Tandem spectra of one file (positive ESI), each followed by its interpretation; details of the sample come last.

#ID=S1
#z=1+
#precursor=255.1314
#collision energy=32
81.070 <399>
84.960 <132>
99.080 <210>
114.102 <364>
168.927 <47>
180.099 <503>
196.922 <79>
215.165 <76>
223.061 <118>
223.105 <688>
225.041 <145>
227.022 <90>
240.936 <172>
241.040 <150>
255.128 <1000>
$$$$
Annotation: Losses from the precursor: CH4O to 223.105, C2H5NO2 to 180.099. Fragments with one fitting formula: 114.102 C5H12N3+, 99.080 C6H11O+, 81.070 C6H9+. The spectrum may be mixed. Retention 7.0 min.

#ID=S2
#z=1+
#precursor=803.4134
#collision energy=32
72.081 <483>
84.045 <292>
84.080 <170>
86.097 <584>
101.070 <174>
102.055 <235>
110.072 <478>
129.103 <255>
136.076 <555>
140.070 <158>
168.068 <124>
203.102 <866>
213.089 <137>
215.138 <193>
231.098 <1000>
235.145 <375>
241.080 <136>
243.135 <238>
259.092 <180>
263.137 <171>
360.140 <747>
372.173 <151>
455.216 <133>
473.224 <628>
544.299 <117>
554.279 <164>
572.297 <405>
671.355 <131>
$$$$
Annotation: Fragments with one fitting formula: 140.070 C7H10NO2+, 136.076 C8H10NO+, 129.103 C6H13N2O+, 110.072 C5H8N3+, 102.055 C4H8NO2+, 86.097 C5H12N+, 84.080 C5H10N+, 84.045 C4H6NO+, 72.081 C4H10N+. Possible markers: 136.076 (tyrosine immonium), 110.072 (histidine immonium), 86.097 (leucine or isoleucine immonium). Retention 7.0 min.

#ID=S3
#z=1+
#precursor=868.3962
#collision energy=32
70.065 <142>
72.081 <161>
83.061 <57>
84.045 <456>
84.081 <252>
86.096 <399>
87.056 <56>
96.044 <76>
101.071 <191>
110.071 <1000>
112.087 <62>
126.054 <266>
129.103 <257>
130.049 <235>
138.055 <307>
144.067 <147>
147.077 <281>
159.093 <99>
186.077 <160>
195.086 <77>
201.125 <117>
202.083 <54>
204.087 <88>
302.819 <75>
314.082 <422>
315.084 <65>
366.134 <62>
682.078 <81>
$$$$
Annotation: Fragments with one fitting formula: 147.077 C5H11N2O3+, 129.103 C6H13N2O+, 112.087 C5H10N3+, 110.071 C5H8N3+, 101.071 C4H9N2O+, 87.056 C3H7N2O+, 86.096 C5H12N+, 84.081 C5H10N+, 84.045 C4H6NO+, 83.061 C4H7N2+, 72.081 C4H10N+, 70.065 C4H8N+. Possible markers: 110.071 (histidine immonium), 86.096 (leucine or isoleucine immonium), 84.081 (lysine or pipecolate immonium). The spectrum may be mixed. Retention 7.0 min.

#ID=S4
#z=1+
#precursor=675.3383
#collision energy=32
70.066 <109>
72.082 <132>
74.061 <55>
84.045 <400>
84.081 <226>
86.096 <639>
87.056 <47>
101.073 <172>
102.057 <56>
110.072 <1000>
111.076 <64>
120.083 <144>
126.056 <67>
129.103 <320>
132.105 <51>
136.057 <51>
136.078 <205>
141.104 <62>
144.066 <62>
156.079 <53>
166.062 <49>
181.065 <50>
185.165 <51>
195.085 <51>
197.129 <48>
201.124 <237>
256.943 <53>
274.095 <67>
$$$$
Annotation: Fragments with one fitting formula: 144.066 C6H10NO3+, 129.103 C6H13N2O+, 110.072 C5H8N3+, 86.096 C5H12N+, 84.081 C5H10N+, 84.045 C4H6NO+. Possible markers: 110.072 (histidine immonium), 86.096 (leucine or isoleucine immonium), 84.081 (lysine or pipecolate immonium). The spectrum may be mixed. Retention 7.0 min.

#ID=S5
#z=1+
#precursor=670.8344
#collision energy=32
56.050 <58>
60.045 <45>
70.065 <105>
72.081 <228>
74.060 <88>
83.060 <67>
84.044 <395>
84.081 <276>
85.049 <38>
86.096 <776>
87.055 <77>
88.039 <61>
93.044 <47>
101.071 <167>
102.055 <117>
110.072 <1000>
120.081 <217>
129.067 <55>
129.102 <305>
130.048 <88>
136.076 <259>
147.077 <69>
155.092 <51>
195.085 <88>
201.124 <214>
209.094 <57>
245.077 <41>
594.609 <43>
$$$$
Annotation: Fragments with one fitting formula: 155.092 C6H11N4O+, 147.077 C5H11N2O3+, 136.076 C8H10NO+, 129.102 C6H13N2O+, 120.081 C8H10N+, 110.072 C5H8N3+, 102.055 C4H8NO2+, 101.071 C4H9N2O+, 88.039 C3H6NO2+, 87.055 C3H7N2O+, 86.096 C5H12N+, 84.081 C5H10N+, 84.044 C4H6NO+, 83.060 C4H7N2+, 74.060 C3H8NO+, 72.081 C4H10N+, 70.065 C4H8N+, 56.050 C3H6N+. Possible markers: 136.076 (tyrosine immonium), 120.081 (phenylalanine immonium), 110.072 (histidine immonium). The spectrum may be mixed. Retention 7.1 min.

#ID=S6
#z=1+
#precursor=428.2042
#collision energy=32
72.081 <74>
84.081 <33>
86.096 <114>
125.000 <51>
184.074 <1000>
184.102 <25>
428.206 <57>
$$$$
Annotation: Tentatively the lipid LPC 9:1;O2 (C17H34NO9P, [M+H]+). (p = 0.60) The spectrum may be mixed. Retention 7.1 min.
Peak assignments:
- 72.081 C4H10N+
- 86.096 C5H12N+
- 125.000 C2H6O4P+
- 184.074 C5H15NO4P+
- 428.206 C17H35NO9P+ precursor

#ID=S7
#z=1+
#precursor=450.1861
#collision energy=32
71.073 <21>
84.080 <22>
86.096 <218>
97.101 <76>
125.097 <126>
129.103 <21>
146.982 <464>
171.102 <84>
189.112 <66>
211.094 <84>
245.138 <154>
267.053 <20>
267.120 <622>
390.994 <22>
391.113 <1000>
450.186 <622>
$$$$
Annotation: Likely the lipid LPC 9:1;O2 (C17H34NO9P, [M+Na]+). (p = 0.72). Retention 7.1 min.
Peak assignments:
- 86.096 C5H12N+
- 97.101 C7H13+
- 125.097 C8H13O+
- 146.982 C2H5NaO4P+
- 171.102 C9H15O3+
- 189.112 C9H17O4+
- 211.094 C9H16NaO4+
- 245.138 C12H21O5+
- 267.120 C12H20NaO5+ (loss of C5H14NO4P)
- 391.113 C14H25NaO9P+ (loss of C3H9N)
- 450.186 C17H34NNaO9P+ precursor

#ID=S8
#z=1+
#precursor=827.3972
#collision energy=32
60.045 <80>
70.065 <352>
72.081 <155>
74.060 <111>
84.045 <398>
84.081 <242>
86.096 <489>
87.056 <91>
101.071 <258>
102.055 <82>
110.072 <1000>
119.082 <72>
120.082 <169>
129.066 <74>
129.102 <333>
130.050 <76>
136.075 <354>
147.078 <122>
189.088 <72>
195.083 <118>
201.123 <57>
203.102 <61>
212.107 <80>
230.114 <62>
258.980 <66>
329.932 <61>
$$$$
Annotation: Fragments with one fitting formula: 130.050 C5H8NO3+, 129.066 C5H9N2O2+, 119.082 C4H11N2O2+, 110.072 C5H8N3+, 102.055 C4H8NO2+, 101.071 C4H9N2O+, 87.056 C3H7N2O+, 86.096 C5H12N+, 84.081 C5H10N+, 84.045 C4H6NO+, 74.060 C3H8NO+, 72.081 C4H10N+, 70.065 C4H8N+, 60.045 C2H6NO+. Possible markers: 110.072 (histidine immonium), 86.096 (leucine or isoleucine immonium), 84.081 (lysine or pipecolate immonium). The spectrum may be mixed. Retention 7.1 min.

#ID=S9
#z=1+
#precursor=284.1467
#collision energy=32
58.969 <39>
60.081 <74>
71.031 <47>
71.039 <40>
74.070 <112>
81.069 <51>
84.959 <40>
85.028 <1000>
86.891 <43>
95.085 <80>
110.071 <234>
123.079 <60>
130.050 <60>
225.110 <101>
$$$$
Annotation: Fragments with one fitting formula: 130.050 C5H8NO3+, 110.071 C5H8N3+, 85.028 C4H5O2+, 60.081 C3H10N+. Possible markers: 110.071 (histidine immonium), 85.028 (the acylcarnitine marker). Retention 7.1 min.

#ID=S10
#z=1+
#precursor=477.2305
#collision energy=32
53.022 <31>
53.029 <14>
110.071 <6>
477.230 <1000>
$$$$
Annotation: The ion is C20H38NaO11+. Another ion of the same compound would help confirm this. Retention 7.2 min.

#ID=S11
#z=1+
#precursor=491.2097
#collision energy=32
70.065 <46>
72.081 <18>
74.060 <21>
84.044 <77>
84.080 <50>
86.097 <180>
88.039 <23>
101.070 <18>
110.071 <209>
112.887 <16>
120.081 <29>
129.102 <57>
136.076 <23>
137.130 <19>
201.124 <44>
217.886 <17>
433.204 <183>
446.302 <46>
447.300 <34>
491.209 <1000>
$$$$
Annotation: Fragments with one fitting formula: 136.076 C8H10NO+, 120.081 C8H10N+, 110.071 C5H8N3+, 88.039 C3H6NO2+, 86.097 C5H12N+, 84.080 C5H10N+, 84.044 C4H6NO+, 74.060 C3H8NO+, 72.081 C4H10N+, 70.065 C4H8N+. Possible markers: 110.071 (histidine immonium), 86.097 (leucine or isoleucine immonium), 84.080 (lysine or pipecolate immonium). Tentative formulas, best first: C18H31N6O10+ (70% of fragment height). Retention 7.2 min.

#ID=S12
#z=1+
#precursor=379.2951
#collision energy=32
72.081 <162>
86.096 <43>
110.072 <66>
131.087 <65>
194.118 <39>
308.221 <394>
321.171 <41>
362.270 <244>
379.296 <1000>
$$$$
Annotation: Tentative composition C22H39N2O3+. Retention 7.2 min.

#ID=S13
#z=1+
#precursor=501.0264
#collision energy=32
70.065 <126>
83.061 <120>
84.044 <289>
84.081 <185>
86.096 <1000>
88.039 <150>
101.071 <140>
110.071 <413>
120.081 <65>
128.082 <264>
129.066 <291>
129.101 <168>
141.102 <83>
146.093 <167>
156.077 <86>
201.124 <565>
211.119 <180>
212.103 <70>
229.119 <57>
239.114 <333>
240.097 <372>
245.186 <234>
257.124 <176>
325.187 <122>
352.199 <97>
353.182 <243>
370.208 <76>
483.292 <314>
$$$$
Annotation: Fragments with one fitting formula: 156.077 C6H10N3O2+, 146.093 C5H12N3O2+, 141.102 C7H13N2O+, 129.066 C5H9N2O2+, 128.082 C5H10N3O+, 120.081 C8H10N+, 110.071 C5H8N3+, 101.071 C4H9N2O+, 88.039 C3H6NO2+, 86.096 C5H12N+, 84.081 C5H10N+, 84.044 C4H6NO+, 83.061 C4H7N2+, 70.065 C4H8N+. Possible markers: 110.071 (histidine immonium), 86.096 (leucine or isoleucine immonium), 84.081 (lysine or pipecolate immonium). The spectrum may be mixed. Retention 7.2 min.

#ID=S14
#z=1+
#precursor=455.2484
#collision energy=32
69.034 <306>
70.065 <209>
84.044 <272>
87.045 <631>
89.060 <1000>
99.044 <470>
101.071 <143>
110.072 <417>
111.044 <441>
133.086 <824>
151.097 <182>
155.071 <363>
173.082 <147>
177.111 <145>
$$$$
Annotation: Fragments with one fitting formula: 155.071 C8H11O3+, 151.097 C6H15O4+, 133.086 C6H13O3+, 111.044 C6H7O2+, 110.072 C5H8N3+, 101.071 C4H9N2O+, 99.044 C5H7O2+, 89.060 C4H9O2+, 87.045 C4H7O2+, 84.044 C4H6NO+, 70.065 C4H8N+. Possible markers: 133.086 (polyethylene glycol unit), 110.072 (histidine immonium), 89.060 (polyethylene glycol unit). The spectrum may be mixed. Retention 7.2 min.

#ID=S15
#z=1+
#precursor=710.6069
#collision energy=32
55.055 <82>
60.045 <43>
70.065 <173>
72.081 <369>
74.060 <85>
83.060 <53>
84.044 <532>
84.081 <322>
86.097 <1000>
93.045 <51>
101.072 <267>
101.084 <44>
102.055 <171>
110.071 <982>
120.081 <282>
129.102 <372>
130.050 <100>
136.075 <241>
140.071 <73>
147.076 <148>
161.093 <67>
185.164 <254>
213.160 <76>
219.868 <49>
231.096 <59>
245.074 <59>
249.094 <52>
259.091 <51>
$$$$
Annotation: Fragments with one fitting formula: 161.093 C6H13N2O3+, 147.076 C5H11N2O3+, 140.071 C7H10NO2+, 130.050 C5H8NO3+, 129.102 C6H13N2O+, 120.081 C8H10N+, 110.071 C5H8N3+, 102.055 C4H8NO2+, 101.072 C4H9N2O+, 93.045 C5H5N2+, 86.097 C5H12N+, 84.081 C5H10N+, 84.044 C4H6NO+, 83.060 C4H7N2+, 74.060 C3H8NO+, 72.081 C4H10N+, 70.065 C4H8N+, 55.055 C4H7+. Possible markers: 120.081 (phenylalanine immonium), 110.071 (histidine immonium), 86.097 (leucine or isoleucine immonium). The spectrum may be mixed. Retention 7.3 min.

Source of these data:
Acquired on: Thermo Q Exactive HF-X Orbitrap
Study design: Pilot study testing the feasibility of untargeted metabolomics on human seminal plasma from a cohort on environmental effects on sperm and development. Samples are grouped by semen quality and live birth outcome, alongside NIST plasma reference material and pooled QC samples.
Run type: pooled QC
This injection: chromatography: Reversed phase; Acquity UPLC HSS T3 C18 (100 x 2.1mm, 1.8um); material: Seminal plasma
Study: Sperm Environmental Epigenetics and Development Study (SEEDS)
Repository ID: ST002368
